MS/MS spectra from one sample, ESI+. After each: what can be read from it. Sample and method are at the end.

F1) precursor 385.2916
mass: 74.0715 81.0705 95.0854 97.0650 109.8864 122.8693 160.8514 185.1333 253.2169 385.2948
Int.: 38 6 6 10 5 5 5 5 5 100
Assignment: Low-mass fragments fit 97.0650 C6H9O+, 95.0854 C7H11+, 81.0705 C6H9+, 74.0715 C2H8N3+. Ranked ion formulas (unconfirmed): C18H37N6O3+ (score 0.16, explains 73%). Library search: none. Elutes at 4.2 min.

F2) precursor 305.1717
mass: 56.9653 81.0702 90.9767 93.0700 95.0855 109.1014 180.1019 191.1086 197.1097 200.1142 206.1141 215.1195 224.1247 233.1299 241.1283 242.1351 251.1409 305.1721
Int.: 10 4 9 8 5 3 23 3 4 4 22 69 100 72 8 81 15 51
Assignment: Neutral losses: 3 H2O to 251.1409. Low-mass fragments fit 93.0700 C7H9+. No confident formula. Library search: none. Elutes at 4.6 min.

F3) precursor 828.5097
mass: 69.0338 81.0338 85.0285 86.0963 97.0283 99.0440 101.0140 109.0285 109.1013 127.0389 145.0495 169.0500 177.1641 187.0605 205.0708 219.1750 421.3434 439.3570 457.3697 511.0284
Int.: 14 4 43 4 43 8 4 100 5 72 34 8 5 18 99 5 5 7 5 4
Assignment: Likely formula C43H70O14 ([M+NH4]+, ion C43H74NO14+). Confidence 0.88. Elutes at 5.1 min.
Peak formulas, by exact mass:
  69.0338 C4H5O+
  81.0338 C5H5O+
  85.0285 C4H5O2+
  97.0283 C5H5O2+
  99.0440 C5H7O2+
  109.0285 C6H5O2+
  109.1013 C8H13+
  127.0389 C6H7O3+
  145.0495 C6H9O4+
  169.0500 C8H9O4+
  177.1641 C13H21+
  187.0605 C8H11O5+
  205.0708 C8H13O6+
  219.1750 C15H23O+
  439.3570 C30H47O2+
  457.3697 C30H49O3+

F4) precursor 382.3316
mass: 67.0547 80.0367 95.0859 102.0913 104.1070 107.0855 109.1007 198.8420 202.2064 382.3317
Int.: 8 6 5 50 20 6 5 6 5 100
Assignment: Tentative composition C23H44NO3+. Class: Fatty Acyls. Confidence 0.61. Elutes at 5.5 min.
Peak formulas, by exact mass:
  67.0547 C5H7+
  95.0859 C7H11+
  102.0913 C5H12NO+
  104.1070 C5H14NO+
  107.0855 C8H11+
  109.1007 C8H13+
  382.3317 precursor
Ranked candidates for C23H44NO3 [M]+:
  CCCCCC=CCC=CCCCCCCCC(=O)OOCC[N+](C)(C)C (in silico) (0.10)
  none of these (0.90)

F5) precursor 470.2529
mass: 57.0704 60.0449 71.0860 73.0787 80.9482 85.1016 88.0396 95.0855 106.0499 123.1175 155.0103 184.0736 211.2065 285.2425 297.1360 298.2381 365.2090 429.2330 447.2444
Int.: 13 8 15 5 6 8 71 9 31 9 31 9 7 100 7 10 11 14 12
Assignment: A weak lead: LPS 14:0, C20H40NO9P, [M+H]+. Confidence 0.57. Elutes at 5.5 min.
Peak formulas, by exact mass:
  57.0704 C4H9+
  60.0449 C2H6NO+
  71.0860 C5H11+
  85.1016 C6H13+
  88.0396 C3H6NO2+
  95.0855 C7H11+
  106.0499 C3H8NO3+
  123.1175 C9H15+
  155.0103 C3H8O5P+
  184.0736 C5H15NO4P+
  211.2065 C14H27O+
  285.2425 C17H33O3+
  298.2381 C17H32NO3+
  365.2090 C17H34O6P+

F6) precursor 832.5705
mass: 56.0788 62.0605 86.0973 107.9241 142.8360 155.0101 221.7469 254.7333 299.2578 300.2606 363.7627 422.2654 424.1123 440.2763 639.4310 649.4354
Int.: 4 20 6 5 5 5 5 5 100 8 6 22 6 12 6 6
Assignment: A weak lead: PC 38:5, C46H82NO8P, [M+Na]+. What was isolated is the M+2 isotope of that ion. Confidence 0.51. Elutes at 5.8 min.

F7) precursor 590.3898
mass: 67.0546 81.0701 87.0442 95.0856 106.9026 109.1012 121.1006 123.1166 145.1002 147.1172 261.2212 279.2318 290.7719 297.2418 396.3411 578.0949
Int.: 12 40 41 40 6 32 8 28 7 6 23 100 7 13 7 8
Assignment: Likely formula C30H52O10 ([M+NH4]+, ion C30H56NO10+). Confidence 0.75. Elutes at 6.2 min.
Peak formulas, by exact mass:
  67.0546 C5H7+
  81.0701 C6H9+
  87.0442 C4H7O2+
  95.0856 C7H11+
  109.1012 C8H13+
  121.1006 C9H13+
  123.1166 C9H15+
  147.1172 C11H15+
  261.2212 C18H29O+
  279.2318 C18H31O2+
  297.2418 C18H33O3+
